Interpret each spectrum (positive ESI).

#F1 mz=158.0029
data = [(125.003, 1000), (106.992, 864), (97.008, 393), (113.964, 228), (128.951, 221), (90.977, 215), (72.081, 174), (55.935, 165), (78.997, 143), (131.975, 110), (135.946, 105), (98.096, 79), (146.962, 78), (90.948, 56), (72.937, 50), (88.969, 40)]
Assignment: No annotation. Retention time: 3.3 min.

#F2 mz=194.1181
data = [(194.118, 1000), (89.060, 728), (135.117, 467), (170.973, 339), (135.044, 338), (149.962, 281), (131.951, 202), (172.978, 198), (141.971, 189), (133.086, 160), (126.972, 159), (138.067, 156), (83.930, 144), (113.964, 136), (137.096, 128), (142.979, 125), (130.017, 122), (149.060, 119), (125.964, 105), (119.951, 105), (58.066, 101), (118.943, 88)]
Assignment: Tentative composition C11H16NO2+. This scan alone may not settle the call. Retention time: 3.3 min.

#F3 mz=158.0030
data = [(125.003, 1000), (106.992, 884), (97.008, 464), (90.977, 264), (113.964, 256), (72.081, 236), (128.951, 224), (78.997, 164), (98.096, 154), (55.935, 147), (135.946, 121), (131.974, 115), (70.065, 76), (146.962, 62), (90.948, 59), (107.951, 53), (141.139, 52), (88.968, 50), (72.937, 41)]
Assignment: Unknown. Retention time: 3.5 min.

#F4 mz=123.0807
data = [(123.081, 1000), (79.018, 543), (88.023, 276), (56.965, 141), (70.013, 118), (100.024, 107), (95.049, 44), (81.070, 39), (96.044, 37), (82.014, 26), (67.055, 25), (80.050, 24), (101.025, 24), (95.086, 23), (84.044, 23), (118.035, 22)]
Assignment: Ion C8H11O+, likely [M+H]+ of C8H10O; structure open. Retention time: 3.3 min.

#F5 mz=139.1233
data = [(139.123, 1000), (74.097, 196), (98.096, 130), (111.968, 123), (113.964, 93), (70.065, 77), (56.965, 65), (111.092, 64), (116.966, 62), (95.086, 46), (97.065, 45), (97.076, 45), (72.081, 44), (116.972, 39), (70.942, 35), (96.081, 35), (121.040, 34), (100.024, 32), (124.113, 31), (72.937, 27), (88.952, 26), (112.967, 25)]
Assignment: Tentative composition C8H15N2+. The call may need more than this one scan. Retention time: 3.3 min.

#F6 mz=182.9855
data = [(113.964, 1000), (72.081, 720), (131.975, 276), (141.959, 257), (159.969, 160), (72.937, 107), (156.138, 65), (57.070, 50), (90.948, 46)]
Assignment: Likely iron adduct ion: FeC5H7N2O2+. Estimated probability 0.82. Retention time: 3.3 min.

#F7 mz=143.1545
data = [(114.115, 1000), (84.960, 872), (100.112, 538, "C6H14N+ (loss of C2H5N)"), (121.966, 333), (72.081, 286, "C4H10N+ (loss of C4H9N)"), (120.024, 255), (143.155, 192, "precursor"), (122.019, 127), (102.970, 120), (85.076, 104, "C4H9N2+ (loss of C4H10)"), (103.956, 87), (79.018, 75), (98.097, 71, "C6H12N+ (loss of C2H7N)"), (97.008, 61), (115.119, 54), (98.060, 54), (88.023, 54), (120.981, 45), (113.108, 44, "C6H13N2+ (loss of C2H6)"), (102.013, 41)]
Assignment: Ion C8H19N2+, likely [M+H]+ of C8H18N2; structure open. Estimated probability 0.74. Retention time: 3.5 min.

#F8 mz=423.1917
data = [(90.977, 1000), (100.076, 747, "C5H10NO+"), (423.191, 529, "precursor"), (220.934, 388), (224.128, 272, "C12H18NO3+ (loss of C12H9NO2)"), (89.060, 267), (288.922, 224), (180.102, 216, "C10H14NO2+"), (133.086, 190), (240.123, 143, "C12H18NO4+ (loss of C12H9NO)"), (91.889, 119), (84.081, 118, "C5H10N+"), (355.046, 116), (292.011, 91), (222.091, 87, "C15H12NO+"), (56.050, 84, "C3H6N+"), (338.324, 77), (261.844, 76), (389.125, 76), (238.086, 75, "C15H12NO2+ (loss of C9H15NO3)"), (378.252, 74), (72.877, 71)]
Assignment: Tentative composition C24H27N2O5+. Estimated probability 0.58. Retention time: 3.5 min.
Possible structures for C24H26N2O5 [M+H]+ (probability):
- 32% COc1cc(O)ccc1OCCNCC(O)COc1cccc2[nH]c3ccccc3c12
- 6% COc1ccccc1OCCNCC(O)COc1ccc(O)c2[nH]c3ccccc3c12
- 5% COc1ccc(O)cc1OCCNCC(O)COc1cccc2[nH]c3ccccc3c12
- 3% COc1ccccc1OCCNCC(O)COc1c(O)ccc2[nH]c3ccccc3c12
- 54% not listed

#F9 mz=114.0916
data = [(114.092, 1000, "precursor"), (72.081, 433, "C4H10N+ (loss of C2H2O)"), (71.029, 265), (70.065, 190, "C4H8N+ (loss of C2H4O)"), (72.937, 181), (96.081, 177, "C6H10N+ (loss of H2O)"), (90.948, 68), (69.070, 64, "C5H9+ (loss of CH3NO)"), (79.054, 61, "C6H7+ (loss of H2O + NH3)"), (97.065, 61, "C6H9O+ (loss of NH3)"), (98.096, 60), (72.028, 59), (55.055, 54, "C4H7+ (loss of C2H5NO)"), (58.066, 47, "C3H8N+ (loss of C3H4O)"), (80.034, 37), (85.076, 36), (68.050, 27, "C4H6N+ (loss of C2H6O)"), (86.060, 19, "C4H8NO+ (loss of C2H4)"), (96.044, 18)]
Assignment: Ion C6H12NO+, likely [M+H]+ of C6H11NO; structure open. Estimated probability 0.85. Retention time: 3.5 min.
Possible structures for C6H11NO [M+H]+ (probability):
- 8% 3-iminohexan-2-one, CCCC(=N)C(C)=O
- 5% 2-Acetylpyrrolidine, CC(=O)C1CCCN1
- 3% 5-iminohexan-2-one, CC(=N)CCC(C)=O
- 84% not listed

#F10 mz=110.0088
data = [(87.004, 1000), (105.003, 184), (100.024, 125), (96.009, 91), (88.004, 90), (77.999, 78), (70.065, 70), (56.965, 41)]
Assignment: Likely magnesium adduct ion: MgC3H4NO2+. Estimated probability 0.94. Retention time: 3.4 min.

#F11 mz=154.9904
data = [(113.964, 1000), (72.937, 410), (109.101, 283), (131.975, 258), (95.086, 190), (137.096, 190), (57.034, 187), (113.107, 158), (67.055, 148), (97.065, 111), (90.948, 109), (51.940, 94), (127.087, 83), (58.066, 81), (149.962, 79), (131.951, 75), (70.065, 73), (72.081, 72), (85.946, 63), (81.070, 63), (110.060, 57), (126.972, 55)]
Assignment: Likely iron adduct ion: FeC4H7N2O+. Estimated probability 0.94. Retention time: 3.3 min.

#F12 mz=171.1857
data = [(142.147, 1000), (100.112, 972, "C6H14N+ (loss of C4H9N)"), (113.107, 259, "C6H13N2+ (loss of C4H10)"), (171.186, 206, "precursor"), (72.081, 155, "C4H10N+ (loss of C6H13N)"), (89.071, 96), (148.977, 95), (72.045, 88), (130.967, 86), (86.097, 84, "C5H12N+ (loss of C5H11N)"), (111.081, 82), (150.014, 82), (88.953, 81), (143.150, 75), (101.116, 72), (128.144, 54, "C8H18N+ (loss of C2H5N)")]
Assignment: Ion C10H23N2+, likely [M+H]+ of C10H22N2; structure open. Estimated probability 0.88. Retention time: 3.2 min.
Possible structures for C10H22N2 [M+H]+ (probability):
- 15% N,N,N',N'-tetraethylethene-1,2-diamine, CCN(C=CN(CC)CC)CC
- 85% not listed

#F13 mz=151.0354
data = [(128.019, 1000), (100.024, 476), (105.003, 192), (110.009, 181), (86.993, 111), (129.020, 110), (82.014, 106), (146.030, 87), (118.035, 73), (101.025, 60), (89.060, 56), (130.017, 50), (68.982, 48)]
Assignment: Likely magnesium adduct ion: MgC5H7N2O2+. Estimated probability 0.79. Retention time: 3.4 min.

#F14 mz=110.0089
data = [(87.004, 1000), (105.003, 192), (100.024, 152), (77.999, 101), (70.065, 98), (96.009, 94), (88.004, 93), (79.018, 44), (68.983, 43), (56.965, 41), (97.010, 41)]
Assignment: Likely magnesium adduct ion: MgC3H4NO2+. Estimated probability 0.94. Retention time: 3.6 min.

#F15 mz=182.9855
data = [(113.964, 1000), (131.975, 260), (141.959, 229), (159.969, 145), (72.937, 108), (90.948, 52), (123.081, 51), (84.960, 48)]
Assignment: Reads as inorganic or metal-containing ion. Estimated probability 0.80. Retention time: 3.4 min.
